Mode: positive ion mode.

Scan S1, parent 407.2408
> 30 % | 407.2396 [C21H36NaO6+ precursor]
5–30 % | 85.1021 [C6H13+] 89.0598 133.0861 195.1227 [C8H19O5+] 295.1151 [C13H20NaO6+ loss of C8H16]
≤ 5 % | 81.0705 [C6H9+] 90.9773 95.0864 [C7H11+] 107.0713 109.1024 121.1023 141.0556 [C7H9O3+] 149.0245 149.1344 151.0974 [C6H15O4+] 296.1210 327.8822 359.2689 363.3142
Interpretation: Ion C21H36NaO6+, likely [M+Na]+ of C21H36O6; structure open. This ion alone may not settle the call. Estimated probability 0.71. Retention 5.6 min.

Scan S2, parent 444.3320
> 30 % | 169.0862 [C9H13O3+] 195.0653 [C10H11O4+] 197.0811 [C10H13O4+]
5–30 % | 123.0806 [C8H11O+] 151.0755 [C9H11O2+] 167.0361 167.0730 [C12H9N+•] 269.1418 271.1529 [C14H23O5+ loss of C10H23NO] 325.2062 327.2163 [C18H31O5+ loss of C6H15NO]
≤ 5 % | 81.0704 89.0606 95.0864 119.0861 [C9H11+] 125.0973 198.0863 215.0935 223.0996 241.1481
Interpretation: Tentative composition C24H46NO6+. Estimated probability 0.67. Retention 5.7 min.

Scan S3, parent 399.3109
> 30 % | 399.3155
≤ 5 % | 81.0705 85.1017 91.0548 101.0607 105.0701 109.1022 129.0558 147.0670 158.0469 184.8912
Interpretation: Low-mass fragments fit 105.0701 C8H9+, 91.0548 C7H7+, 85.1017 C6H13+, 81.0705 C6H9+. Possible markers: 91.0548 (benzyl or tropylium). Retention 5.6 min.

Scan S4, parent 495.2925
> 30 % | 185.0810 [C9H13O4+] 495.2926 [C25H44NaO8+ precursor]
5–30 % | 89.0598 [C4H9O2+] 133.0859 [C6H13O3+] 139.0755 [C8H11O2+] 167.0704 [C9H11O3+] 186.0843 283.1743 [C12H27O7+] 435.2727 [C23H40NaO6+ loss of C2H4O2]
≤ 5 % | 85.1021 [C6H13+] 95.0865 [C7H11+] 121.0649 [C8H9O+] 123.0814 [C8H11O+] 177.1146 185.0584 241.1440 [C13H21O4+] 250.1482 323.1470 [C15H24NaO6+ loss of C10H20O2] 379.2171 383.1743 436.2743 447.3552 451.3703
Interpretation: Ion C25H44NaO8+, likely [M+Na]+ of C25H44O8; structure open. Estimated probability 0.71. Retention 5.6 min.

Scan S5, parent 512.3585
> 30 % | 99.0441 [C5H7O2+] 127.0391 [C6H7O3+] 182.0815 [C9H12NO3+] 200.1281 [C10H18NO3+] 210.0761 [C10H12NO4+] 228.0868 [C10H14NO5+] 238.1438 [C13H20NO3+] 256.2635 [C16H34NO+] 266.1387 [C14H20NO4+] 340.2124 [C18H30NO5+ loss of C10H20O2] 382.2225 [C20H32NO6+ loss of C8H18O] 438.2852 [C24H40NO6+ loss of C4H10O]
5–30 % | 84.0454 [C4H6NO+] 89.0599 98.0601 [C5H8NO+] 109.0297 144.0655 [C6H10NO3+] 145.0499 [C6H9O4+] 200.0949 239.1474 283.2622 [C18H35O2+] 284.1501 [C14H22NO5+] 294.2053 [C17H28NO3+] 322.2004 [C18H28NO4+ loss of C10H22O3] 326.1592 [C16H24NO6+ loss of C12H26O] 383.2268 439.2876 512.3571 [C28H50NO7+ precursor]
Interpretation: Tentative composition C28H50NO7+. Estimated probability 0.64. Retention 5.7 min.

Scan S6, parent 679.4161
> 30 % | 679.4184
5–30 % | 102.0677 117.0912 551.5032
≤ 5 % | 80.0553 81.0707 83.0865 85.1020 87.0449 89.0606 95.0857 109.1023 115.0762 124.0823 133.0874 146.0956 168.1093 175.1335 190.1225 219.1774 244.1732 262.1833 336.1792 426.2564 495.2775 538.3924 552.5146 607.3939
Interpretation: Tentative composition C39H60NaO8+. This ion alone may not settle the call. Retention 5.6 min.

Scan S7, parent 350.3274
> 30 % | 89.0598 151.0966 [C6H15O4+ loss of C13H29N]
5–30 % | 85.1014 [C6H13+] 107.0704 [C4H11O3+] 133.0860 152.0999 333.3002 [C19H41O4+ loss of NH3]
≤ 5 % | 90.0631 95.0857 97.1014 335.2946
Interpretation: [M+NH4]+ of C19H40O4; a weak lead is 2-[2-(2-tridecoxyethoxy)ethoxy]ethanol, CCCCCCCCCCCCCOCCOCCOCCO or something close to it. Class: Organooxygen compounds. Estimated probability 0.55. Retention 5.6 min.
Candidates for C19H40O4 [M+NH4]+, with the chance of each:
2-[2-(2-tridecoxyethoxy)ethoxy]ethanol, CCCCCCCCCCCCCOCCOCCOCCO 0.55
2-[2-[2-(11-methyldodecoxy)ethoxy]ethoxy]ethanol, CC(C)CCCCCCCCCCOCCOCCOCCO 0.07
other 0.38

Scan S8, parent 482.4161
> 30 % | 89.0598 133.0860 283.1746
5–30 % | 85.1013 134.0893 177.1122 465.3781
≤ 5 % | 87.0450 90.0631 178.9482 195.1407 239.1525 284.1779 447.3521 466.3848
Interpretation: Low-mass fragments fit 133.0860 C6H13O3+, 89.0598 C4H9O2+, 85.1013 C6H13+. Possible markers: 133.0860 (polyethylene glycol unit), 89.0598 (polyethylene glycol unit). Retention 5.6 min.

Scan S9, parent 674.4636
> 30 % | 267.1225 [C14H19O5+] 323.1852 [C18H27O5+] 415.1754 527.3005
5–30 % | 83.0493 [C5H7O+] 107.0491 [C7H7O+ hydroxybenzyl] 149.0598 [C9H9O2+] 161.0809 [C7H13O4+] 163.1118 [C11H15O+] 219.1745 [C15H23O+ from *Cc1cc(C(C)(C)C)c(O)c(C(C)(C)C)c1] 268.1258 324.1885 416.1787 433.1861 [C23H29O8+] 434.1894 471.2378 472.2410 489.2485 [C27H37O8+ loss of C12H27N] 490.2514 528.3036 545.3102 [C31H45O8+ loss of C8H19N]
≤ 5 % | 101.0598 [C5H9O2+] 379.2480 [C22H35O5+]
Interpretation: [M+NH4]+ of C39H60O8, probably CC(C)(C)c1cc(CCC(=O)OCC(CO)(CO)COC(=O)CCc2cc(C(C)(C)C)c(O)c(C(C)(C)C)c2)cc(C(C)(C)C)c1O. Class: Benzene and substituted derivatives. Estimated probability 0.76. Retention 5.6 min.
Candidates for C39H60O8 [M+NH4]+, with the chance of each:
CC(C)(C)c1cc(CCC(=O)OCC(CO)(CO)COC(=O)CCc2cc(C(C)(C)C)c(O)c(C(C)(C)C)c2)cc(C(C)(C)C)c1O 0.76
other 0.24

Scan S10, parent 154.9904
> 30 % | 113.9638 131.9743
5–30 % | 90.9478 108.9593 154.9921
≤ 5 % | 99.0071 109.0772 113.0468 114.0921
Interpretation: Likely inorganic or metal-containing ion. Estimated probability 0.80. Retention 5.6 min.

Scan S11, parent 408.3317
> 30 % | 89.0598 195.1228 [C8H19O5+]
5–30 % | 85.1013 [C6H13+] 90.0641 107.0713 109.1024 131.1083 133.0860 151.0984 177.1145 196.1290 257.2515 363.3123 [C20H43O5+ loss of CH3NO]
≤ 5 % | 81.0703 87.0445
Interpretation: [M+NH4]+ of C21H42O6; a weak lead is 2-[2-[2-(2-dodecoxyethoxy)ethoxy]ethoxy]ethyl formate, CCCCCCCCCCCCOCCOCCOCCOCCOC=O or something close to it. Class: Carboxylic acids and derivatives. Estimated probability 0.54. Retention 5.7 min.
Candidates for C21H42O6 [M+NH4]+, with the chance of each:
2-[2-[2-(2-dodecoxyethoxy)ethoxy]ethoxy]ethyl formate, CCCCCCCCCCCCOCCOCCOCCOCCOC=O 0.54
other 0.46

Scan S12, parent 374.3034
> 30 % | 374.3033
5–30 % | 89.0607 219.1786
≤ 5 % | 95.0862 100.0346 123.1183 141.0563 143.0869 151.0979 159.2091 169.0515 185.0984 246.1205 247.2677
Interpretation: Tentative composition C24H40NO2+. This scan alone may not settle the call. Retention 5.6 min.

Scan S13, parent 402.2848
> 30 % | 139.0390 [C7H7O3+] 181.0497 [C9H9O4+]
5–30 % | 109.0648 [C7H9O+] 111.0441 [C6H7O2+] 127.1130 129.0197 140.0440 141.0547 [C7H9O3+] 157.0156 157.0497 [C7H9O4+] 182.0557 185.0837 199.0611 [C9H11O5+] 213.1125 [C11H17O4+ loss of C10H23NO2] 255.1225 311.1899
≤ 5 % | 123.0811
Interpretation: Ion C21H40NO6+, likely [M+NH4]+ of C21H36O6; structure open. Estimated probability 0.76. Retention 5.6 min.

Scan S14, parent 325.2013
> 30 % | 123.0805 [C8H11O+] 151.0755 [C9H11O2+ loss of C9H18O3] 169.0860 [C9H13O3+ loss of C9H16O2] 195.0652 [C10H11O4+ loss of C8H18O] 197.0809 [C10H13O4+ loss of C8H16O]
5–30 % | 81.0701 [C6H9+] 85.1012 [C6H13+] 90.9768 93.0709 [C7H9+] 95.0857 [C7H11+] 121.0661 125.0963 [C8H13O+] 141.0910 [C8H13O2+ loss of C10H16O3] 149.0620 153.0547 [C8H9O3+ loss of C10H20O2] 167.0705 [C9H11O3+ loss of C9H18O2] 178.9460 181.1196 187.0989 233.9002 250.9710 261.8945 285.2208
≤ 5 % | 107.0867 139.0771 160.9376 185.0834 196.0710
Interpretation: Tentative composition C18H29O5+. Estimated probability 0.83. Retention 5.7 min.

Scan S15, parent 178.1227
> 30 % | 119.0492 [C8H7O+ loss of C3H9N] 178.1225 [C11H16NO+ precursor]
5–30 % | 91.0542 [C7H7+ loss of C4H9NO] 113.9638 120.0525 150.0550
≤ 5 % | 88.0216 97.0769 122.0614 128.9523 131.9744 135.0333 137.0822 138.1042 146.9630 151.0605 155.9769
Interpretation: Ion formula C11H16NO+; adduct and structure open. This scan alone may not settle the call. Estimated probability 0.94. Retention 5.6 min.

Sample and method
Source: Zea mays with Bacillus subtilis
Instrument: Q-Exactive
Preparation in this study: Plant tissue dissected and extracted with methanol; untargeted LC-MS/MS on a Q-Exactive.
Extract: methanol
Material: corn plant tissue
Treatment: Bacillus subtilis inoculation
Data set: Corn-Bacillus Interaction V
